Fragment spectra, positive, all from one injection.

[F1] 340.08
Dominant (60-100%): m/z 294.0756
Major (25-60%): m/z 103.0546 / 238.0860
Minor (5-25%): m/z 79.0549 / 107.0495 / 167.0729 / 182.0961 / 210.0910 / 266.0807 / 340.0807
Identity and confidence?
Small ions: 107.0495 C7H7O+, 103.0546 C8H7+, 79.0549 C6H7+. tR 149 s.

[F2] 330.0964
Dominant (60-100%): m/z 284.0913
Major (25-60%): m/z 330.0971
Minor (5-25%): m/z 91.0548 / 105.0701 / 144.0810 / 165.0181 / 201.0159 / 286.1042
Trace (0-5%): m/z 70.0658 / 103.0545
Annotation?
Small ions: 144.0810 C10H10N+, 105.0701 C8H9+, 91.0548 C7H7+. tR 147 s.

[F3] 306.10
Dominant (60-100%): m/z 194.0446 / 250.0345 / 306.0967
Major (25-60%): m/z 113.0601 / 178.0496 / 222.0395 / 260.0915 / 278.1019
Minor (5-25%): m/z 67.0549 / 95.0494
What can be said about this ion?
Small ions: 113.0601 C6H9O2+, 95.0494 C6H7O+. tR 146 s.

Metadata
Source: Epicoccum nigrum
Instrument: Q Exactive Plus
Preparation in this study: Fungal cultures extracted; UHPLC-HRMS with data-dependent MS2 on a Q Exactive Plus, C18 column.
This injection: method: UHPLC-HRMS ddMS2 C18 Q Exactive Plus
Title: environmental fungi dataset 01
Accession: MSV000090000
